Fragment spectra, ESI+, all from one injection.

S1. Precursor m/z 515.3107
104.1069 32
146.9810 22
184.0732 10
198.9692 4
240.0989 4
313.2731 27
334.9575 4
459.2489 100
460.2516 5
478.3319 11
Mass differences fit C4H8 to 459.2489. By mass alone: 104.1069 C5H14NO+. Retention 439 s.

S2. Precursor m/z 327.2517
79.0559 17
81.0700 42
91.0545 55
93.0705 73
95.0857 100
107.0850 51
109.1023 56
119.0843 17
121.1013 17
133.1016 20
Ion C19H35O4+, likely [M+H]+ of C19H34O4; structure open. Likely class: Fatty Acyls. Retention 451 s.
Candidates for C19H34O4 [M+H]+, with the chance of each: Avocadyne Acetate, C#CCCCCCCCCCCCC(O)CC(O)COC(C)=O (30%); 1,2-dihydroxyheptadec-16-yn-4-yl acetate, C#CCCCCCCCCCCCC(CC(O)CO)OC(C)=O (5%); not listed (65%)
Fragment ions: m/z 81.0700 C6H9+; m/z 91.0545 C7H7+; m/z 93.0705 C7H9+; m/z 95.0857 C7H11+; m/z 107.0850 C8H11+; m/z 119.0843 C9H11+; m/z 121.1013 C9H13+; m/z 133.1016 C10H13+

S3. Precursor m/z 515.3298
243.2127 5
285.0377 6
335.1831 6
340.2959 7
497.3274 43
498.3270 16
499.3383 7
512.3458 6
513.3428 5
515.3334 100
The ion is C29H48NaO6+. A better scan would help confirm this. Retention 472 s.

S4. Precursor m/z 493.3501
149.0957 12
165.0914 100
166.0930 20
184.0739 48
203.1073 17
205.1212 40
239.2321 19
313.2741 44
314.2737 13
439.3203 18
Mass differences fit 3 H2O to 439.3203. By mass alone: 165.0914 C10H13O2+. Retention 473 s.

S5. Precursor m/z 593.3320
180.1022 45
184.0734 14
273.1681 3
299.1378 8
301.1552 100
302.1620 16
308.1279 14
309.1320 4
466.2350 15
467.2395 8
Ion C33H45N4O6+, likely [M+H]+ of C33H44N4O6; structure open. Likely class: Tetrapyrroles and derivatives. A better scan would help confirm this. Retention 492 s.
Candidates for C33H44N4O6 [M+H]+, with the chance of each: Urobilinogen, CCC1=C(C)C(Cc2[nH]c(Cc3[nH]c(CC4NC(=O)C(C)=C4CC)c(C)c3CCC(=O)O)c(CCC(=O)O)c2C)NC1=O (30%); not listed (70%)
Fragment ions: m/z 180.1022 C10H14NO2+; m/z 299.1378 C17H19N2O3+; m/z 301.1552 C17H21N2O3+; m/z 302.1620 C17H22N2O3+•; m/z 308.1279 C19H18NO3+; m/z 467.2395 C28H35O6+

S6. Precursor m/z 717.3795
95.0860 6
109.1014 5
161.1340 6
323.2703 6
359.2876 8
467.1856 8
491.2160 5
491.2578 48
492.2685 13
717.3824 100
By mass alone: 109.1014 C8H13+, 95.0860 C7H11+. Retention 507 s.

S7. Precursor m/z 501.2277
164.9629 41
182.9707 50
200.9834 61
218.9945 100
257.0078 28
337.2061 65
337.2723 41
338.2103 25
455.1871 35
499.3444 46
Mass differences fit C2H6O to 455.1871. Retention 514 s.

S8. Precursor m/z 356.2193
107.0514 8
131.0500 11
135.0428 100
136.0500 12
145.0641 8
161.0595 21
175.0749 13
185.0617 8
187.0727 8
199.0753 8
Ion formula probably C22H30NO3+. Likely class: Benzodioxoles. Retention 523 s.
Fragment ions: m/z 135.0428 C8H7O2+; m/z 145.0641 C10H9O+; m/z 161.0595 C10H9O2+; m/z 175.0749 C11H11O2+; m/z 199.0753 C13H11O2+

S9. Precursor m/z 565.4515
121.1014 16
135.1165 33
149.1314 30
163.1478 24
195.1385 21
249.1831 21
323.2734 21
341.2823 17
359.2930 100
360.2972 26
By mass alone: 163.1478 C12H19+, 149.1314 C11H17+, 135.1165 C10H15+, 121.1014 C9H13+. Retention 532 s.

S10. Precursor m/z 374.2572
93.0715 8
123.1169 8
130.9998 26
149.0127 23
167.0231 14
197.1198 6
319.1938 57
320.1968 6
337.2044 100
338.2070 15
By mass alone: 123.1169 C9H15+. Retention 592 s.

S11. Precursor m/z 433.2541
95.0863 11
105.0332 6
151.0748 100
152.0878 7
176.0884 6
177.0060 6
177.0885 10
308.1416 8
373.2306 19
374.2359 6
Ion formula probably C25H37O6+. A better scan would help confirm this. Retention 627 s.
Fragment ions: m/z 95.0863 C7H11+; m/z 105.0332 C7H5O+; m/z 151.0748 C9H11O2+

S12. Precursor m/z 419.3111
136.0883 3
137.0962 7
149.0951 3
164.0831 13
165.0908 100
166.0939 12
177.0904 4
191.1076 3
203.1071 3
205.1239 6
Ion C26H43O4+, likely [M+H]+ of C26H42O4; structure open. Retention 643 s.
Candidates for C26H42O4 [M+H]+, with the chance of each: 11'-Carboxy-alpha-chromanol, Cc1c(C)c2c(c(C)c1O)CCC(C)(CCCC(C)CCCC(C)CCC(=O)O)O2 (50%); CCCCCCOCCCCCCC(=O)C1(C)CCc2c(C)c(O)c(C)c(C)c2O1 (3%); not listed (47%)
Fragment ions: m/z 137.0962 C9H13O+; m/z 164.0831 C10H12O2+•; m/z 165.0908 C10H13O2+

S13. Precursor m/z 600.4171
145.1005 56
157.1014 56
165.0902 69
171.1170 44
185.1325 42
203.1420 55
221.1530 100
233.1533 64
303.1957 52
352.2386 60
By mass alone: 171.1170 C13H15+, 157.1014 C12H13+, 145.1005 C11H13+. Retention 681 s.

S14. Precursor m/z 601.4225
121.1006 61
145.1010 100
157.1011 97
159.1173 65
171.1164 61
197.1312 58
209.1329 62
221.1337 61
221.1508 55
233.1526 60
The ion is C40H57O4+. Likely class: Prenol lipids. A better scan would help confirm this. Retention 686 s.
Fragment ions: m/z 121.1006 C9H13+; m/z 145.1010 C11H13+; m/z 157.1011 C12H13+; m/z 159.1173 C12H15+; m/z 171.1164 C13H15+; m/z 197.1312 C15H17+; m/z 209.1329 C16H17+; m/z 233.1526 C15H21O2+

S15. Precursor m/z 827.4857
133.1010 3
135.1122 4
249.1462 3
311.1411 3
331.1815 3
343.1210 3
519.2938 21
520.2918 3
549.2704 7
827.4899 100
By mass alone: 135.1122 C5H15N2O2+, 133.1010 C10H13+. Retention 700 s.

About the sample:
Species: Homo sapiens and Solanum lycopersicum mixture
Acquired on: maXis
Preparation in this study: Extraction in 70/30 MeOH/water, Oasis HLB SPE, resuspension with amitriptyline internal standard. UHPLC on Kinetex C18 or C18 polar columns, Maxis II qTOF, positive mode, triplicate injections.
Sample: serum percent: 25; extract: 70/30 methanol/water, SPE Oasis HLB; material: mixture of human serum (NIST SRM 1950), human fecal extracts and tomato seedling extract
Data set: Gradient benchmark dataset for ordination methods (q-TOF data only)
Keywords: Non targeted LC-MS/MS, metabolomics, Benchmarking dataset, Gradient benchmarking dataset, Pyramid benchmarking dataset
